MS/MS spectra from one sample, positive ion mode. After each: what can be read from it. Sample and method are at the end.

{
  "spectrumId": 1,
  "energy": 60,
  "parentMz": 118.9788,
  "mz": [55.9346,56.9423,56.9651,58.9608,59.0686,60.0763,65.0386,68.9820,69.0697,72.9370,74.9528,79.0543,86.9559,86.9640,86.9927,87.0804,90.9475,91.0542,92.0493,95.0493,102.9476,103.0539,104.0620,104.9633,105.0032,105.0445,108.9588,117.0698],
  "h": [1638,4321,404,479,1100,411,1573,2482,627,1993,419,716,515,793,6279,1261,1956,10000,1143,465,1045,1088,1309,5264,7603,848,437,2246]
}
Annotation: Losses from the precursor: C2H4 to 90.9475, C2H6O to 72.9370. No formula scored well. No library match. Retention 4.9 min.

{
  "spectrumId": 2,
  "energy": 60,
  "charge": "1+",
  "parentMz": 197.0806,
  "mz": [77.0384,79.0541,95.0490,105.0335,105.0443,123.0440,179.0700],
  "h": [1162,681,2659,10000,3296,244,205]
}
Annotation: [M+H]+ of C10H12O4; best candidate, uncertain: 2,3-dihydroxypropyl benzoate, O=C(OCC(O)CO)c1ccccc1. Likely class: Benzene and substituted derivatives. Retention 4.8 min.
Peak formulas, by exact mass: 77.0384 C6H5+; 79.0541 C6H7+; 95.0490 C6H7O+; 105.0335 C7H5O+
Chance of each structure for C10H12O4 [M+H]+: 2,3-dihydroxypropyl benzoate, O=C(OCC(O)CO)c1ccccc1 (0.54); none of these (0.46)

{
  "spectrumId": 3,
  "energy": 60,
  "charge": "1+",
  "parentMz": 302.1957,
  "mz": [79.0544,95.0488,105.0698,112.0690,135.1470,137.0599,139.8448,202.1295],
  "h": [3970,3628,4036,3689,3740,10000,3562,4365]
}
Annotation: Best ion formula, uncertain: C15H28NO5+. Retention 4.7 min.
Peak formulas, by exact mass: 79.0544 C6H7+; 95.0488 C6H7O+; 105.0698 C8H9+; 137.0599 C8H9O2+

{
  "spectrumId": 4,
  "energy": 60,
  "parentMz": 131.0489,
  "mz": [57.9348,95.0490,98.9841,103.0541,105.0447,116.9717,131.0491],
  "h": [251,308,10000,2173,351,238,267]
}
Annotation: Best ion formula, uncertain: C9H7O+. May be an in-source fragment. Some main peaks are unassigned, so the spectrum may be mixed. The spectrum may be mixed. Retention 4.7 min.

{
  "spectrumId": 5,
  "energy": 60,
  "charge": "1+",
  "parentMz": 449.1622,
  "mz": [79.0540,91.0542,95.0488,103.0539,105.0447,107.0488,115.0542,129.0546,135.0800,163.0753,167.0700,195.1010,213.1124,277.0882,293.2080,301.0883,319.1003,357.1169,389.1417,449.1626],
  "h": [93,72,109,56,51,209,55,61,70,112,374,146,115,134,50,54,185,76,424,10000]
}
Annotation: Likely formula C17H30O12 ([M+Na]+, ion C17H30NaO12+). Retention 4.8 min.
Peak formulas, by exact mass: 79.0540 C6H7+; 91.0542 C7H7+; 95.0488 C6H7O+; 103.0539 C8H7+; 107.0488 C7H7O+; 115.0542 C9H7+; 129.0546 C6H9O3+; 135.0800 C9H11O+; 163.0753 C10H11O2+; 167.0700 C9H11O3+; 195.1010 C11H15O3+; 213.1124 C11H17O4+; 277.0882 C9H18NaO8+; 301.0883 C11H18NaO8+; 319.1003 C11H20NaO9+; 357.1169 C16H21O9+; 389.1417 C15H26NaO10+; 449.1626 C17H30NaO12+ (precursor)

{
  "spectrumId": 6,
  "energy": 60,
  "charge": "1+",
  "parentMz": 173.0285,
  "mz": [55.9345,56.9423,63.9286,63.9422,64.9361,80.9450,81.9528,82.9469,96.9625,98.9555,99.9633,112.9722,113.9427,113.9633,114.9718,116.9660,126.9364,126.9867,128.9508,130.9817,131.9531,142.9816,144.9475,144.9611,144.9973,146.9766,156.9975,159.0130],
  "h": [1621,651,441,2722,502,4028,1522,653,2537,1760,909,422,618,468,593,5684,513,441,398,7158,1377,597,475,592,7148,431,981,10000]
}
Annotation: Reads as inorganic or metal-containing ion. Retention 4.7 min.

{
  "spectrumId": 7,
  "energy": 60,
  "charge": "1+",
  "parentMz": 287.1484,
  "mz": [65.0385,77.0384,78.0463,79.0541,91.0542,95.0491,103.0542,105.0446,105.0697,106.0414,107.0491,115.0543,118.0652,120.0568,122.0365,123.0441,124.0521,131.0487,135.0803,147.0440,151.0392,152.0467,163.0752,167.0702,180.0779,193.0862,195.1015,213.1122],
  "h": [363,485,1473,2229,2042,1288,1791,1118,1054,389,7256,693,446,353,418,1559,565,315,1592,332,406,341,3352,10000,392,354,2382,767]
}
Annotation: [M+H]+ of C14H22O6; a weak lead is COc1cc(CCCO)cc(OC)c1OC(CO)CO or something close to it. Retention 4.7 min.
Peak formulas, by exact mass: 77.0384 C6H5+; 78.0463 C6H6+•; 79.0541 C6H7+; 91.0542 C7H7+; 95.0491 C6H7O+; 103.0542 C8H7+; 105.0697 C8H9+; 107.0491 C7H7O+; 115.0543 C9H7+; 123.0441 C7H7O2+; 135.0803 C9H11O+; 151.0392 C8H7O3+; 167.0702 C9H11O3+; 195.1015 C11H15O3+; 213.1122 C11H17O4+
Chance of each structure for C14H22O6 [M+H]+: COc1cc(CCCO)cc(OC)c1OC(CO)CO (0.37); none of these (0.63)

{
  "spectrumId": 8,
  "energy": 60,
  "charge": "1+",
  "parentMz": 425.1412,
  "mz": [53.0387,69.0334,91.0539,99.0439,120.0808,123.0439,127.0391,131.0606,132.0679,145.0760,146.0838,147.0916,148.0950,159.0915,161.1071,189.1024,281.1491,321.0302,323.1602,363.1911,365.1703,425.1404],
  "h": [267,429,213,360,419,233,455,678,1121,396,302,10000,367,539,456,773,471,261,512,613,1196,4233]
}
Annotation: Low-mass fragments fit 159.0915 C10H11N2+, 147.0916 C9H11N2+, 131.0606 C8H7N2+. Ranked ion formulas (unconfirmed): C16H21N6O8+ 0.37. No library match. The spectrum may be mixed. Retention 4.8 min.

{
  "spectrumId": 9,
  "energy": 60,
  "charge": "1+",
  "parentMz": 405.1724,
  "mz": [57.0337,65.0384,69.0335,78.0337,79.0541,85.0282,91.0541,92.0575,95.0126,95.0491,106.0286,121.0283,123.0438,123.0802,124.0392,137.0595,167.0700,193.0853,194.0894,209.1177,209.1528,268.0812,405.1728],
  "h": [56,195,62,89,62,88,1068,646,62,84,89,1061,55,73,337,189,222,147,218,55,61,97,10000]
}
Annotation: Low-mass fragments fit 167.0700 C9H11O3+, 137.0595 C8H9O2+, 124.0392 C6H6NO2+, 123.0802 C8H11O+, 123.0438 C7H7O2+, 95.0491 C6H7O+, 95.0126 C5H3O2+, 91.0541 C7H7+, 85.0282 C4H5O2+, 79.0541 C6H7+, 78.0337 C5H4N+, 69.0335 C4H5O+, 65.0384 C5H5+, 57.0337 C3H5O+. No formula scored well. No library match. Retention 4.9 min.

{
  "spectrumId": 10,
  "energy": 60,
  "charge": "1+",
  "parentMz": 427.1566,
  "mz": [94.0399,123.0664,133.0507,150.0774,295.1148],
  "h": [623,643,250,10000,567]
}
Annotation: Likely formula C16H22N6O8 ([M+H]+, ion C16H23N6O8+). Retention 4.7 min.
Peak formulas, by exact mass: 94.0399 C4H4N3+; 123.0664 C5H7N4+; 150.0774 C6H8N5+; 295.1148 C11H15N6O4+
Chance of each structure for C16H22N6O8 [M+H]+: CC(O)C(NC(=O)N(C)c1ncnc2c1ncn2C1OC(CO)C(O)C1O)C(=O)O (0.51); none of these (0.49)

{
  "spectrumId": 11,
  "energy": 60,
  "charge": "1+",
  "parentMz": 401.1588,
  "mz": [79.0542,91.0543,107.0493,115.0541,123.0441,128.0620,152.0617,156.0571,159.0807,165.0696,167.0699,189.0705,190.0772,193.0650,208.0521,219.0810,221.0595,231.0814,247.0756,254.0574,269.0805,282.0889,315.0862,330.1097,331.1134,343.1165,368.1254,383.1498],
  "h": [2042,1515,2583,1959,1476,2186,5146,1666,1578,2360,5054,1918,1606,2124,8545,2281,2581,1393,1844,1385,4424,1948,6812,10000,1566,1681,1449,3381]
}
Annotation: Likely syringaresinol, COc1cc(C2OCC3C(c4cc(OC)c(O)c(OC)c4)OCC23)cc(OC)c1O or a close isomer (C22H26O8, [M+H-H2O]+). Retention 4.8 min.
Peak formulas, by exact mass: 79.0542 C6H7+; 91.0543 C7H7+; 107.0493 C7H7O+; 115.0541 C9H7+; 123.0441 C7H7O2+; 128.0620 C10H8+•; 152.0617 C12H8+•; 156.0571 C11H8O+•; 159.0807 C11H11O+; 165.0696 C13H9+; 167.0699 C9H11O3+; 189.0705 C15H9+; 190.0772 C15H10+•; 193.0650 C14H9O+; 208.0521 C14H8O2+•; 219.0810 C16H11O+; 221.0595 C15H9O2+; 254.0574 C15H10O4+•; 269.0805 C16H13O4+; 282.0889 C17H14O4+•; 315.0862 C17H15O6+; 330.1097 C18H18O6+•; 343.1165 C19H19O6+; 368.1254 C21H20O6+•
Chance of each structure: syringaresinol, COc1cc(C2OCC3C(c4cc(OC)c(O)c(OC)c4)OCC23)cc(OC)c1O as [M+H-H2O]+ (0.29); COc1cc(-c2oc(-c3cc(OC)c(O)c(OC)c3)c(C)c2C)cc(OC)c1O as [M+H]+ (0.04); none of these (0.67)

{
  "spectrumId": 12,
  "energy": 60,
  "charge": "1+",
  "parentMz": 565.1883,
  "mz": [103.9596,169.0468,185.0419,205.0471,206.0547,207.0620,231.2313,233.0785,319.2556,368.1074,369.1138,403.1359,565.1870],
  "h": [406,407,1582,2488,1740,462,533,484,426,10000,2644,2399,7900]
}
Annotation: Likely formula C25H34O13 ([M+Na]+, ion C25H34NaO13+). Retention 4.7 min.
Peak formulas, by exact mass: 169.0468 C6H10NaO4+; 185.0419 C6H10NaO5+; 205.0471 C9H10NaO4+; 206.0547 C9H11NaO4+•; 207.0620 C9H12NaO4+; 233.0785 C11H14NaO4+; 368.1074 C15H21NaO9+•; 403.1359 C19H24NaO8+; 565.1870 C25H34NaO13+ (precursor)
Chance of each structure for C25H34O13 [M+Na]+: COc1cc(C(O)C(CO)Oc2c(O)cc(CCCO)cc2OC2OC(CO)C(O)C(O)C2O)ccc1O (0.13); none of these (0.87)

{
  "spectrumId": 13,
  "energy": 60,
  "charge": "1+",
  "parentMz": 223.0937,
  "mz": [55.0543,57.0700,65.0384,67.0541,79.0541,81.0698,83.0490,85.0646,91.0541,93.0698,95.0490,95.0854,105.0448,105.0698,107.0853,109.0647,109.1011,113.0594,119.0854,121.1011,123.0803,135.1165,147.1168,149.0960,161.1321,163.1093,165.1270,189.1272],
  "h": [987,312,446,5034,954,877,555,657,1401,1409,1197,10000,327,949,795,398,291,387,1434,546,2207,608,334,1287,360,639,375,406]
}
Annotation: Likely formula C10H16O4 ([M+Na]+, ion C10H16NaO4+). A better scan would help confirm this. Retention 4.7 min.
Peak formulas, by exact mass: 55.0543 C4H7+; 65.0384 C5H5+; 67.0541 C5H7+; 79.0541 C6H7+; 81.0698 C6H9+; 83.0490 C5H7O+; 85.0646 C5H9O+; 91.0541 C7H7+; 93.0698 C7H9+; 95.0490 C6H7O+; 95.0854 C7H11+; 105.0698 C8H9+; 107.0853 C8H11+; 119.0854 C9H11+; 121.1011 C9H13+; 123.0803 C8H11O+; 149.0960 C10H13O+

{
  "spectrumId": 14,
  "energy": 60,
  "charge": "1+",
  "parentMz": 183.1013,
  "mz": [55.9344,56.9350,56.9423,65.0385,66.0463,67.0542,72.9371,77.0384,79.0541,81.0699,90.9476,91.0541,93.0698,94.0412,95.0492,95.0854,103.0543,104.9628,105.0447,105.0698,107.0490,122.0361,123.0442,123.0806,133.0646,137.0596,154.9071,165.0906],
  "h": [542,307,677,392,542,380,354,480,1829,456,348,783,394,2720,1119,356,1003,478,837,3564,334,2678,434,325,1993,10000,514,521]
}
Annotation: [M+H]+ of C10H14O3; best candidate, uncertain: Dihydroconiferyl alcohol, COc1cc(CCCO)ccc1O. Likely class: Phenols. Retention 4.7 min.
Peak formulas, by exact mass: 77.0384 C6H5+; 79.0541 C6H7+; 81.0699 C6H9+; 91.0541 C7H7+; 94.0412 C6H6O+•; 95.0492 C6H7O+; 103.0543 C8H7+; 105.0698 C8H9+; 122.0361 C7H6O2+•; 123.0442 C7H7O2+; 133.0646 C9H9O+; 137.0596 C8H9O2+; 165.0906 C10H13O2+
Chance of each structure for C10H14O3 [M+H]+: Dihydroconiferyl alcohol, COc1cc(CCCO)ccc1O (0.64); 5-(3-Hydroxypropyl)-2-methoxyphenol, COc1ccc(CCCO)cc1O (0.06); none of these (0.30)

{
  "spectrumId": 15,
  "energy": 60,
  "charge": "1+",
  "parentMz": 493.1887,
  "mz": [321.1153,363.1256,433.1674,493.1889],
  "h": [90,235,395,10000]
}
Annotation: Likely formula C19H34O13 ([M+Na]+, ion C19H34NaO13+). Retention 4.8 min.
Peak formulas, by exact mass: 321.1153 C11H22NaO9+; 363.1256 C13H24NaO10+; 433.1674 C17H30NaO11+; 493.1889 C19H34NaO13+ (precursor)

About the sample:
Source: Quercus ilex
Acquired on: Thermo Q Exactive Orbitrap
Material: leaf
Method: positive mode
Time: day 12
Treatment: control (watered, not inoculated)
This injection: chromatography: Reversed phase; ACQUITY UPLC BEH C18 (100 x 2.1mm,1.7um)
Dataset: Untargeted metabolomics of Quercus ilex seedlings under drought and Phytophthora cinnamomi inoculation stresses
